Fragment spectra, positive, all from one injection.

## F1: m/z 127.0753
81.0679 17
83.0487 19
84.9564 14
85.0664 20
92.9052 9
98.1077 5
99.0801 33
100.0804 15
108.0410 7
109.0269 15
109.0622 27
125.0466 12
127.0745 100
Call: Ion formula probably C7H11O2+. This scan alone may not settle the call. Eluted at 69 s.

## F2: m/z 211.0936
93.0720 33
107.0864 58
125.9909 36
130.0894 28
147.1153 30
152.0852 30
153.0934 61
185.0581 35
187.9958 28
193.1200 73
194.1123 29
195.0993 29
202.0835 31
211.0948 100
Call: Ion formula probably C9H16NaO4+. This scan alone may not settle the call. Much of the strong signal is not assigned to this ion. Eluted at 69 s.

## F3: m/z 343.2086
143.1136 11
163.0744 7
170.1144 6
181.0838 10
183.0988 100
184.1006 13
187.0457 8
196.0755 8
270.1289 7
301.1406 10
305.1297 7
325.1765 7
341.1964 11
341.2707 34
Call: Ion formula probably C16H32NaO6+. This scan alone may not settle the call. Eluted at 69 s.
Annotated peaks: 163.0744 = C10H11O2+; 181.0838 = C8H14NaO3+; 183.0988 = C8H16NaO3+

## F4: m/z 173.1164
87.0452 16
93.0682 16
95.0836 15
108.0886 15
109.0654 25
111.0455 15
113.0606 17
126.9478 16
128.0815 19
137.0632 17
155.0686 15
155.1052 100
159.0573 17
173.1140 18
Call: Ion formula probably C9H17O3+. This scan alone may not settle the call. Much of the strong signal is not assigned to this ion. Eluted at 69 s.

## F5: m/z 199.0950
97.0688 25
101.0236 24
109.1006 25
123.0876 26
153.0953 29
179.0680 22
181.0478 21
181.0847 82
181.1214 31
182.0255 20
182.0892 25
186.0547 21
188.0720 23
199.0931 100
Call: Ion formula probably C8H16NaO4+. Another ion of the same compound would help confirm this. Much of the strong signal is not assigned to this ion. Eluted at 70 s.

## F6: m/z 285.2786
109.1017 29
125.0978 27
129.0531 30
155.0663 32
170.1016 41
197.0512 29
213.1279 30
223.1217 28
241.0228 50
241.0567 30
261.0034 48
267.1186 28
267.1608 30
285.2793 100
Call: Ion formula probably C18H37O2+. This scan alone may not settle the call. Much of the strong signal is not assigned to this ion. Eluted at 72 s.

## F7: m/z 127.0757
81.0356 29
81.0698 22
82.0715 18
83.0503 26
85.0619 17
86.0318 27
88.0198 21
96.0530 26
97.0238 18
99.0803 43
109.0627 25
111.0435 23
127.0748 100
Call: Likely formula C7H10O2 ([M+H]+, ion C7H11O2+). Eluted at 73 s.

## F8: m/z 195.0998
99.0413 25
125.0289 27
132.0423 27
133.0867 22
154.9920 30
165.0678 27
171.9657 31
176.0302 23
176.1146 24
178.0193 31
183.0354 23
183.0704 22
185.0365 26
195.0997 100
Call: Composition C9H16NaO3+; not identified further. Another ion of the same compound would help confirm this. Much of the strong signal is not assigned to this ion. Eluted at 73 s.

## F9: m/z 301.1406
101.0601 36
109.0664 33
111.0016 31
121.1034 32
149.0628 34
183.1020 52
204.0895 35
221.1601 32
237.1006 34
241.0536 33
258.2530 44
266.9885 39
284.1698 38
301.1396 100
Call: Ion formula probably C16H22NaO4+. This scan alone may not settle the call. Much of the strong signal is not assigned to this ion. Eluted at 74 s.

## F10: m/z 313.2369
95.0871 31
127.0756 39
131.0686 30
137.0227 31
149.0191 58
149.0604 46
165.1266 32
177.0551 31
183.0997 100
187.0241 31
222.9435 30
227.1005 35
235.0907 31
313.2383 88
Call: Ion formula probably C18H33O4+. The call may need more than this one scan. Much of the strong signal is not assigned to this ion. Eluted at 75 s.

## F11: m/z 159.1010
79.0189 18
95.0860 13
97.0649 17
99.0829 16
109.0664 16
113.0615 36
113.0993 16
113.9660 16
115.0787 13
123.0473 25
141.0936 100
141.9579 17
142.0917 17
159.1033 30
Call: Composition C8H15O3+; not identified further. This scan alone may not settle the call. Eluted at 75 s.

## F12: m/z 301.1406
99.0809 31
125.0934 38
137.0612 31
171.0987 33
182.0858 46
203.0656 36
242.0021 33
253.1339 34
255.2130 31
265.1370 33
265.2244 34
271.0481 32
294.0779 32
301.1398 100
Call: Ion formula probably C16H22NaO4+. This scan alone may not settle the call. Much of the strong signal is not assigned to this ion. Eluted at 76 s.

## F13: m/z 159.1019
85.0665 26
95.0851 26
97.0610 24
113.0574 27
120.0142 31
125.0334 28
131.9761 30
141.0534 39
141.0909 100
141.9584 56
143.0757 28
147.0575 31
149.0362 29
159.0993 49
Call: Composition C8H15O3+; not identified further. Much of the strong signal is not assigned to this ion. Eluted at 77 s.

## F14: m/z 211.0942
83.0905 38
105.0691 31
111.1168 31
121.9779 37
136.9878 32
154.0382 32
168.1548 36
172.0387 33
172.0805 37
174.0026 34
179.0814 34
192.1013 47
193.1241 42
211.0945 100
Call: Ion formula probably C9H16NaO4+. Another ion of the same compound would help confirm this. Much of the strong signal is not assigned to this ion. Eluted at 77 s.

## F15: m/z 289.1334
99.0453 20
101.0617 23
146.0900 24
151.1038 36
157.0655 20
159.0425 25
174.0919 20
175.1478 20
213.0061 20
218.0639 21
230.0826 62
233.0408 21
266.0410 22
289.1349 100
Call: No formula scored well. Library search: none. Eluted at 78 s.

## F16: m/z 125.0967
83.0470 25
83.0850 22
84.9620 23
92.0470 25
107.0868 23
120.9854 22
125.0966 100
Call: Likely formula C8H12O ([M+H]+, ion C8H13O+). Eluted at 80 s.

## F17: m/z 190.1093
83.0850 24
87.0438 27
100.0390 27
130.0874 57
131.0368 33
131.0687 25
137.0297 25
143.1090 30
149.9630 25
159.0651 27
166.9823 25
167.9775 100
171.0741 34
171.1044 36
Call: Losses from the precursor: C2H4O2 to 130.0874. Small ions: 83.0850 C6H11+. No formula scored well. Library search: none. Eluted at 80 s.

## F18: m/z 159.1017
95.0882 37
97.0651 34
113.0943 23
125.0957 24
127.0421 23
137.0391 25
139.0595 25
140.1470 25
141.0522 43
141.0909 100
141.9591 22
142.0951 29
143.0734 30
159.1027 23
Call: Composition C8H15O3+; not identified further. Much of the strong signal is not assigned to this ion. Eluted at 81 s.

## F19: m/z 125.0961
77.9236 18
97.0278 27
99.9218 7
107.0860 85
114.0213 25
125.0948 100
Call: Likely formula C8H12O ([M+H]+, ion C8H13O+). Eluted at 81 s.
Annotated peaks: 107.0860 = C8H11+ (H2O lost); 125.0948 = C8H13O+ (precursor)

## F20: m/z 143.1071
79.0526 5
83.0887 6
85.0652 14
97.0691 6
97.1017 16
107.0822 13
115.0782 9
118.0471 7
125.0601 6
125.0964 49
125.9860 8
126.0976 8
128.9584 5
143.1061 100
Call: Likely formula C8H14O2 ([M+H]+, ion C8H15O2+). This scan alone may not settle the call. Eluted at 82 s.
Possible structures for C8H14O2 [M+H]+ (probability): CCCC1CCCC(=O)O1: 21%; 6,7-dimethyloxepan-2-one, CC1CCCC(=O)OC1C: 10%; gamma-Octanolactone, CCCCC1CCC(=O)O1: 9%; 7-ethyloxepan-2-one, CCC1CCCCC(=O)O1: 4%; other: 56%
Annotated peaks: 85.0652 = C5H9O+ (C3H6O lost); 97.1017 = C7H13+ (CH2O2 lost); 125.0964 = C8H13O+ (H2O lost); 143.1061 = C8H15O2+ (precursor)

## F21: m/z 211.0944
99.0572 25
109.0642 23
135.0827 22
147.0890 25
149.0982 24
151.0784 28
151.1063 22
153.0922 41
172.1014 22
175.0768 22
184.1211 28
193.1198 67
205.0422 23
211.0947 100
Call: Ion formula probably C9H16NaO4+. Another ion of the same compound would help confirm this. Much of the strong signal is not assigned to this ion. Eluted at 83 s.

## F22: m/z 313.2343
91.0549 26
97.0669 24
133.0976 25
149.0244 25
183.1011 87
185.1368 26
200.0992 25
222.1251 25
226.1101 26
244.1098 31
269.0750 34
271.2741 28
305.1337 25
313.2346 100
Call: Small ions: 91.0549 C7H7+. Often a marker: 91.0549 (benzyl or tropylium); isomers are possible. No formula scored well. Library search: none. Eluted at 83 s.

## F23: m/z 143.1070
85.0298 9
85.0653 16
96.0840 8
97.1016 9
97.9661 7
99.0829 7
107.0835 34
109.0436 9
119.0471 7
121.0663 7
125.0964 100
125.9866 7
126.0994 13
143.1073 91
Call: Likely formula C8H14O2 ([M+H]+, ion C8H15O2+). This scan alone may not settle the call. Eluted at 84 s.
Possible structures for C8H14O2 [M+H]+ (probability): CCCC1CCCC(=O)O1: 21%; 4,6-dimethyloxepan-2-one, CC1COC(=O)CC(C)C1: 11%; gamma-Octanolactone, CCCCC1CCC(=O)O1: 7%; other: 61%
Annotated peaks: 85.0653 = C5H9O+ (C3H6O lost); 97.1016 = C7H13+ (CH2O2 lost); 125.0964 = C8H13O+ (H2O lost); 143.1073 = C8H15O2+ (precursor)

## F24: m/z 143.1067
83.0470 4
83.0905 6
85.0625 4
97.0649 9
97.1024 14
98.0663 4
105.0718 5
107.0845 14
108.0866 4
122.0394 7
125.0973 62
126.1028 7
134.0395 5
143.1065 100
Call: Composition C8H15O2+; not identified further. This scan alone may not settle the call. Eluted at 85 s.

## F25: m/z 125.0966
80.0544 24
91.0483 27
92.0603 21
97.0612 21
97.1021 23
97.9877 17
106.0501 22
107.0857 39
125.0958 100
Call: Ion formula probably C8H13O+. Eluted at 85 s.

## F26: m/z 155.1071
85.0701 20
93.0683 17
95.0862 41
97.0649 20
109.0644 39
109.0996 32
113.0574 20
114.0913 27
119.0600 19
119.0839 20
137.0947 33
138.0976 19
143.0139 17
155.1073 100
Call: Composition C9H15O2+; not identified further. This scan alone may not settle the call. Eluted at 86 s.

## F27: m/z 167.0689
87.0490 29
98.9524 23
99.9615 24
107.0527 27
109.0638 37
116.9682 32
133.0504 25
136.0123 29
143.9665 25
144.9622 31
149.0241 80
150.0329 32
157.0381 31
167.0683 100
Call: No formula scored well. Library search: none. Eluted at 86 s.

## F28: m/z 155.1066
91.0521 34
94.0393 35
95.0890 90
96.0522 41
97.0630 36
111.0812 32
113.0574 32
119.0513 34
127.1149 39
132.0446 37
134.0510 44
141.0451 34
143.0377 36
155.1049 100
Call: Small ions: 111.0812 C7H11O+. No formula scored well. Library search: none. Eluted at 87 s.

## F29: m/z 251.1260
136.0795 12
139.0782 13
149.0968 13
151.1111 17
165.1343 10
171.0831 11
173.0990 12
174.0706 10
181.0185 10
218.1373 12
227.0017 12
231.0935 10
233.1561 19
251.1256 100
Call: Ion formula probably C12H20NaO4+. This scan alone may not settle the call. Eluted at 87 s.

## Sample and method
Listed for the study as a whole: Homo sapiens, environmental samples
Mass spectrometer: maXis
Preparation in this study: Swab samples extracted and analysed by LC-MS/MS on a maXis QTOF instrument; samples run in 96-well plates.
Study design: Untargeted MS/MS of swabs from human skin (hand) and from surfaces in their homes (walls and floors of living room, bedroom, kitchen, bathroom) in Amazon cities. The design allows comparing body skin with house surfaces and surfaces between rooms and cities.
This injection: material: house wall surface
Study: Amazon skin and environmental samples
Accession: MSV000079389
